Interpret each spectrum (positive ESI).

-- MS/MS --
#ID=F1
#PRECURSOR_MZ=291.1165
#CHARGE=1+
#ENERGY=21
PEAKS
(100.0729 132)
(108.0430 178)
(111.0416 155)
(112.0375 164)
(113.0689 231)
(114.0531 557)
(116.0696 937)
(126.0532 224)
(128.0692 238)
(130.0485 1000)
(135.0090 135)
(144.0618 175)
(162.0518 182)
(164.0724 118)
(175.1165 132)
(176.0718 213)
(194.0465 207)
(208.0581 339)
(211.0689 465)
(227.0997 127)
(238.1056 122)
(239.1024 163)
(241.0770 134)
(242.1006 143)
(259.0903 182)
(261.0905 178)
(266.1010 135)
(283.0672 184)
Ion formula probably C11H19N2O7+. Observed at 494 s.
Peak formulas, by exact mass: 108.0430 = C6H6NO+ (loss of C5H13NO6); 112.0375 = C5H6NO2+ (loss of C6H13NO5); 114.0531 = C5H8NO2+ (loss of C6H11NO5); 116.0696 = C5H10NO2+ (loss of C6H9NO5); 126.0532 = C6H8NO2+ (loss of C5H11NO5); 128.0692 = C6H10NO2+ (loss of C5H9NO5); 130.0485 = C5H8NO3+ (loss of C6H11NO4); 208.0581 = C10H10NO4+ (loss of CH9NO3); 211.0689 = C9H11N2O4+ (loss of C2H8O3); 227.0997 = C10H15N2O4+ (loss of CH2O2 + H2O); 259.0903 = C10H15N2O6+ (loss of CH4O)

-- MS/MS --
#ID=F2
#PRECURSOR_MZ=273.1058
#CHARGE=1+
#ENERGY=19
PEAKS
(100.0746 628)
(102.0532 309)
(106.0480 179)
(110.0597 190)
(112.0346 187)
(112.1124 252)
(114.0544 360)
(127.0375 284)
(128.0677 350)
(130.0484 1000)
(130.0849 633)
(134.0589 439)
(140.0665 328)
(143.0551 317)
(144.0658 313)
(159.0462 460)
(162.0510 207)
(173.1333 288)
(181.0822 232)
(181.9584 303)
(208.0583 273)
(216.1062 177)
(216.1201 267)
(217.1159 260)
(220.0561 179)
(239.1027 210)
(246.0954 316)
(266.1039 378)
Ion formula probably C11H17N2O6+. Observed at 495 s.

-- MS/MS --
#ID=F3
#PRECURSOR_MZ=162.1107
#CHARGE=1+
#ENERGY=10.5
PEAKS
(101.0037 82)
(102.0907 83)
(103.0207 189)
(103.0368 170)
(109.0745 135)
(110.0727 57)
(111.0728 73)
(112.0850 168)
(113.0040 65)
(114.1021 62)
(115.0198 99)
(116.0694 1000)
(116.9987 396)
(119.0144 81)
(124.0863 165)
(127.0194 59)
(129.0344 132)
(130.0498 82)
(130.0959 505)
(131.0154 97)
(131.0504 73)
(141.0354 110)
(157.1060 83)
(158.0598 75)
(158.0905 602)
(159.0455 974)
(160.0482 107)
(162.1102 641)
Ion formula probably C7H16NO3+. The call may need more than this one scan. Much of the strong signal is not assigned to this ion. Observed at 495 s.

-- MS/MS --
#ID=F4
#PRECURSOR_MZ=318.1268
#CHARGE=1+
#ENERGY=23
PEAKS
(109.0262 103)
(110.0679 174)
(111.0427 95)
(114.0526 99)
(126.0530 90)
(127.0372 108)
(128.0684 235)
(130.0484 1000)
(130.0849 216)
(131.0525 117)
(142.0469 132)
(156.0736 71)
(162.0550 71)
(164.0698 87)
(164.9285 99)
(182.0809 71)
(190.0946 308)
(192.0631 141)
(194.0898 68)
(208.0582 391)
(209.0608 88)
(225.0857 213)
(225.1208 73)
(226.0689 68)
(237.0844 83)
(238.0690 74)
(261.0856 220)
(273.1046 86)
Small ions: 130.0484 C5H8NO3+. Observed at 495 s.

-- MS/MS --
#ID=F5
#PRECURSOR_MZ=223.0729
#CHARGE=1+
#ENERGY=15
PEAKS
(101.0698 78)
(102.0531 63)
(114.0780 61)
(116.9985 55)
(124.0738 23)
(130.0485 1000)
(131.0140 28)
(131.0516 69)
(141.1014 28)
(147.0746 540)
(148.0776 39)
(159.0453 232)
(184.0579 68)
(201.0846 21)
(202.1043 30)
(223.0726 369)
Candidate ion formulas, none certain: C7H15N2O4S+ (score 0.60, explains 75%). The first would be C7H14N2O4S as [M+H]+. If C7H15N2O4S+: main product ions: 147.0746 C5H11N2O3+, 130.0485 C5H8NO3+, 101.0698 C4H9N2O+. Observed at 498 s.

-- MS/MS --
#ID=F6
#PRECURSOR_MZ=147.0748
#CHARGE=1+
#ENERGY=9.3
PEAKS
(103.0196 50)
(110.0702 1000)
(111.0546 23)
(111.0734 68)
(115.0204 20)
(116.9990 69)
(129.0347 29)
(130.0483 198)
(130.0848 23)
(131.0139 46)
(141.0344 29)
Composition C5H11N2O3+; not identified further. Possibly formed in the source. Much of the strong signal is not assigned to this ion. Observed at 498 s.

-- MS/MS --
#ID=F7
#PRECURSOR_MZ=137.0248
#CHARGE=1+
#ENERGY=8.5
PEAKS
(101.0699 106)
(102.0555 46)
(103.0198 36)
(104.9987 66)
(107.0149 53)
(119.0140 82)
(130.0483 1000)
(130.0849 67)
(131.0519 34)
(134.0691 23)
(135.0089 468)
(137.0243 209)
Unknown. Observed at 499 s.

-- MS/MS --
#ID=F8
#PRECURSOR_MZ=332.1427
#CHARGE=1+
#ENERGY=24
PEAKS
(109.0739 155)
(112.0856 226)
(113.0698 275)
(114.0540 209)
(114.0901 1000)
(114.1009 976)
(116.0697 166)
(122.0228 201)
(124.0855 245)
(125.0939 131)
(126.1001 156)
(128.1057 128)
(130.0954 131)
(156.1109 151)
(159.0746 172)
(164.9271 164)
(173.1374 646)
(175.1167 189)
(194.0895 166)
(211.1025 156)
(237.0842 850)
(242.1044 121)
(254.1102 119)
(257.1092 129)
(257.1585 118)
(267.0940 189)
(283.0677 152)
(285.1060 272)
Ion formula probably C13H22N3O7+. Another ion of the same compound would help confirm this. Observed at 499 s.
Peak formulas, by exact mass: 112.0856 = C5H10N3+; 113.0698 = C5H9N2O+; 114.0540 = C5H8NO2+; 114.0901 = C6H12NO+; 114.1009 = C5H12N3+; 116.0697 = C5H10NO2+; 122.0228 = C6H4NO2+; 124.0855 = C6H10N3+; 128.1057 = C7H14NO+; 156.1109 = C7H14N3O+ (loss of C6H8O6); 159.0746 = C6H11N2O3+ (loss of C7H11NO4); 237.0842 = C11H13N2O4+ (loss of C2H9NO3); 254.1102 = C11H16N3O4+ (loss of C2H6O3); 267.0940 = C12H15N2O5+ (loss of CH7NO2); 285.1060 = C12H17N2O6+ (loss of CH5NO)

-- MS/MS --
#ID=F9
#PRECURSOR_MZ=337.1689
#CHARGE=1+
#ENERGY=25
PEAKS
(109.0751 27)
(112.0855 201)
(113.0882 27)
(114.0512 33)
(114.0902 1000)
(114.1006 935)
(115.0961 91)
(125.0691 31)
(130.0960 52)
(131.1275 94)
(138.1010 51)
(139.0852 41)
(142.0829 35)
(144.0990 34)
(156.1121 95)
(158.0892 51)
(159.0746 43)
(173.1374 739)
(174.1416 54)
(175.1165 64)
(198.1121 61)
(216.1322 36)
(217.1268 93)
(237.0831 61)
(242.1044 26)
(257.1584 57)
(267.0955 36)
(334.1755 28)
Small ions: 173.1374 C7H17N4O+, 138.1010 C7H12N3+, 131.1275 C5H15N4+, 130.0960 C5H12N3O+, 112.0855 C5H10N3+. Observed at 502 s.

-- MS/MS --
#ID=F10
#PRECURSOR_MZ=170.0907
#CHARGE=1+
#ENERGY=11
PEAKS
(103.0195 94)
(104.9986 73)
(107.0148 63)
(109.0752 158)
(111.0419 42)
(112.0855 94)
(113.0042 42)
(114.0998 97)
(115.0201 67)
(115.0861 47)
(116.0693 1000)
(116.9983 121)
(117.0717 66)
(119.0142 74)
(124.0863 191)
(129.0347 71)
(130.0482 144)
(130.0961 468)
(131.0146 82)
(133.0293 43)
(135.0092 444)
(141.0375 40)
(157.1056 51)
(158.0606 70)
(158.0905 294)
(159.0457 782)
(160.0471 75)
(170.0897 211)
Likely formula C7H11N3O2 ([M+H]+, ion C7H12N3O2+). A better scan would help confirm this. Observed at 503 s.
Candidates, with the chance of each: 1-Methyl-L-histidine, Cn1cnc(CC(N)C(=O)O)c1 as [M+H]+, p=0.07; 3-methylhistidine, C[n+]1c[nH]cc1CC(N)C(=O)O as [M+H]+, p=0.04; none of these, p=0.89
Peak formulas, by exact mass: 109.0752 = C6H9N2+ (loss of CH3NO2); 112.0855 = C5H10N3+ (loss of C2H2O2); 115.0861 = C5H11N2O+ (loss of C2HNO); 116.0693 = C5H10NO2+ (loss of C2H2N2); 124.0863 = C6H10N3+ (loss of CH2O2); 170.0897 = C7H12N3O2+ precursor

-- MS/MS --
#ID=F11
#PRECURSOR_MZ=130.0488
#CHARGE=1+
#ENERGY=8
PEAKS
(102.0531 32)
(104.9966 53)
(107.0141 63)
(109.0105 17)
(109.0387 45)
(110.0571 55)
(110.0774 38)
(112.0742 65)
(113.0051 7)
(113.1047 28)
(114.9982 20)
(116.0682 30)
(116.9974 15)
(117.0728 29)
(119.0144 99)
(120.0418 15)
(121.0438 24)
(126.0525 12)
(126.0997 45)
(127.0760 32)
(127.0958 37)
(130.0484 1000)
Ion formula probably C5H8NO3+. Possibly formed in the source. Observed at 505 s.

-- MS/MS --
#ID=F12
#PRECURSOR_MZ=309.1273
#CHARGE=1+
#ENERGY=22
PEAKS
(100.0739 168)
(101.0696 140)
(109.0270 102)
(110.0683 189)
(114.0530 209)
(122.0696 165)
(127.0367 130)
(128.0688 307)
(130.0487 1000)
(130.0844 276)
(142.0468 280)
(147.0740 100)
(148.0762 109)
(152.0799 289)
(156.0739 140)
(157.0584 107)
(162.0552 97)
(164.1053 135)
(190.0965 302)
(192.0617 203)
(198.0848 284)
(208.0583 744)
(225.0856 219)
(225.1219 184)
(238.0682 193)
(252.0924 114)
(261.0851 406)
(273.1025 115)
[M+H]+ of C11H20N2O8; a weak lead is NC(=O)CCC(NCC(=O)C(O)C(O)C(O)CO)C(=O)O or something close to it. A better scan would help confirm this. Observed at 505 s.
Candidates for C11H20N2O8 [M+H]+, with the chance of each: NC(=O)CCC(NCC(=O)C(O)C(O)C(O)CO)C(=O)O, p=0.28; none of these, p=0.72
Peak formulas, by exact mass: 100.0739 = C5H10NO+; 101.0696 = C4H9N2O+; 109.0270 = C6H5O2+; 114.0530 = C5H8NO2+ (loss of C6H13NO6); 128.0688 = C6H10NO2+ (loss of C5H11NO6); 130.0487 = C5H8NO3+ (loss of C6H13NO5); 130.0844 = C6H12NO2+ (loss of C5H9NO6); 164.1053 = C10H14NO+ (loss of CH7NO7); 208.0583 = C10H10NO4+ (loss of CH11NO4); 225.0856 = C10H13N2O4+ (loss of CH8O4); 238.0682 = C11H12NO5+ (loss of H9NO3)

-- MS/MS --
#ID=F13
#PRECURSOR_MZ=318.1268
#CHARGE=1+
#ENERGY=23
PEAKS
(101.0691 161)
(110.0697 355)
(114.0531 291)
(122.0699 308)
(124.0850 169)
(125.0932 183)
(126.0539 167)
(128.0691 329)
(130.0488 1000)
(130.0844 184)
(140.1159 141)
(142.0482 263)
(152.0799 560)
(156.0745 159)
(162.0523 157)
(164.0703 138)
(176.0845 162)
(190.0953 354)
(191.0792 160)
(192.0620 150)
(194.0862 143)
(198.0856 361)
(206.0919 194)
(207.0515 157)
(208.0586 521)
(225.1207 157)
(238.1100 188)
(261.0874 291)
Neutral losses: C6H10O5 to 156.0745. Candidate ion formulas, none certain: C12H20N3O7+ (score 0.75, explains 83%). The first would be C12H19N3O7 as [M+H]+. If C12H20N3O7+: main product ions: 225.1207 C11H17N2O3+, 208.0586 C10H10NO4+, 206.0919 C10H12N3O2+, 198.0856 C8H12N3O3+, 191.0792 C10H11N2O2+, 190.0953 C10H12N3O+, 156.0745 C6H10N3O2+, 152.0799 C7H10N3O+, 142.0482 C6H8NO3+, 130.0844 C6H12NO2+, 130.0488 C5H8NO3+, 128.0691 C6H10NO2+, 126.0539 C6H8NO2+, 124.0850 C6H10N3+, 122.0699 C6H8N3+, 114.0531 C5H8NO2+, 110.0697 C5H8N3+. Observed at 505 s.

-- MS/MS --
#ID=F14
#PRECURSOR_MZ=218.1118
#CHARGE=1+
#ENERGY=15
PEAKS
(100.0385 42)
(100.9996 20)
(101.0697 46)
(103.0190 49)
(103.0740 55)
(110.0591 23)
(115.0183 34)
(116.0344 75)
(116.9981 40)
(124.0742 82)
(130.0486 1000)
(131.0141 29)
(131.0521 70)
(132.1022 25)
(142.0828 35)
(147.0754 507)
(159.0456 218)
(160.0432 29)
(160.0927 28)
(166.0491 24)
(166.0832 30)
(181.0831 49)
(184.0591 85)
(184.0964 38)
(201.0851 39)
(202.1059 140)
[M+H]+ of C8H15N3O4; a weak lead is Alanyl-l-glutamine, CC(N)C(=O)NC(CCC(N)=O)C(=O)O or something close to it. Observed at 508 s.
Candidates for C8H15N3O4 [M+H]+, with the chance of each: Alanyl-l-glutamine, CC(N)C(=O)NC(CCC(N)=O)C(=O)O, p=0.45; none of these, p=0.55
Peak formulas, by exact mass: 100.0385 = C4H6NO2+ (loss of C4H10N2O2); 101.0697 = C4H9N2O+ (loss of C4H7NO3); 103.0740 = C5H11O2+ (loss of C3H5N3O2); 124.0742 = C7H10NO+ (loss of CH6N2O3); 130.0486 = C5H8NO3+ (loss of C3H8N2O); 147.0754 = C5H11N2O3+ (loss of C3H5NO)

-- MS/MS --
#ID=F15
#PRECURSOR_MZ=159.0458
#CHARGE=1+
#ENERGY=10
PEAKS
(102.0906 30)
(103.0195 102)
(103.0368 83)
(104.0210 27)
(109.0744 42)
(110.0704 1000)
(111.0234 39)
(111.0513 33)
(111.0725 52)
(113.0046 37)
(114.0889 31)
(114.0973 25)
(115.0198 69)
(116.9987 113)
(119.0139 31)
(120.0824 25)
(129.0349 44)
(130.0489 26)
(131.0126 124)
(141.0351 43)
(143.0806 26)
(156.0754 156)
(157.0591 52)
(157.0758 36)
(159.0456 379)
Neutral losses: C3H6 to 116.9987. Observed at 508 s.

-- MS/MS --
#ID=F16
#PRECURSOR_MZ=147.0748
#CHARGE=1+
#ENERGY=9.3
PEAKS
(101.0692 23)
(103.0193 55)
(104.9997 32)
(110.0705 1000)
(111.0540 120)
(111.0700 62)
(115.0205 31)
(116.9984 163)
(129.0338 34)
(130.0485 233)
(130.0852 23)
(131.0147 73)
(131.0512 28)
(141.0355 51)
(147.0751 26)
Composition C5H11N2O3+; not identified further. Possibly formed in the source. Much of the strong signal is not assigned to this ion. Observed at 508 s.

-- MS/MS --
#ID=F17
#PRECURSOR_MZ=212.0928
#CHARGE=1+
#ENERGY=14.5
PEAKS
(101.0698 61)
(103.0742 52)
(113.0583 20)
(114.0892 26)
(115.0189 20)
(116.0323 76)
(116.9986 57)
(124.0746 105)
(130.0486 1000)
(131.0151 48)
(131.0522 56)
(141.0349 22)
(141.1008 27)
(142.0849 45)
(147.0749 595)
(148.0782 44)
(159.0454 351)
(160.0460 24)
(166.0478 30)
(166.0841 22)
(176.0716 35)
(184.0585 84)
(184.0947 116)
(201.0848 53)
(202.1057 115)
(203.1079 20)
Unknown. Observed at 509 s.

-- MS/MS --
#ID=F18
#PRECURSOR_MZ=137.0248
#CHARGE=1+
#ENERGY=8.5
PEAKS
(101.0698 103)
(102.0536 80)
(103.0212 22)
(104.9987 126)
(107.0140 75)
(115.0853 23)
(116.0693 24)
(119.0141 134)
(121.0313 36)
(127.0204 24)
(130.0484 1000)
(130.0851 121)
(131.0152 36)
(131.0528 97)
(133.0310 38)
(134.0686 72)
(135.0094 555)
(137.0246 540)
Neutral losses: H2O to 119.0141, CH4O to 104.9987. Observed at 509 s.

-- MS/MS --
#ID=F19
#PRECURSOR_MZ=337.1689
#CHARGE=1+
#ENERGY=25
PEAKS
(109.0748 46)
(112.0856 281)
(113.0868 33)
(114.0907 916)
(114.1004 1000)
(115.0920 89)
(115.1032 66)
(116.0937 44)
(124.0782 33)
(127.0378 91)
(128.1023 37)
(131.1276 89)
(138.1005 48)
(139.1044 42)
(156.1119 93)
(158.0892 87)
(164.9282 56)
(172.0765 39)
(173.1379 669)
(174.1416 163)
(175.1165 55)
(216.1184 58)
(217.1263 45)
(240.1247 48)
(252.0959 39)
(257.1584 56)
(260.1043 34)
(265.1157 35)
Small ions: 173.1379 C7H17N4O+, 131.1276 C5H15N4+, 114.0907 C6H12NO+, 112.0856 C5H10N3+. Observed at 512 s.

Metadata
Sample origin: Homo sapiens
Instrument: Agilent 6550 QTOF
Method: HILIC positive mode
Clinical group: unexplained infertility
Material: follicular fluid
Sample metadata: fertility status: UI; sample source: Follicular fluid
Study: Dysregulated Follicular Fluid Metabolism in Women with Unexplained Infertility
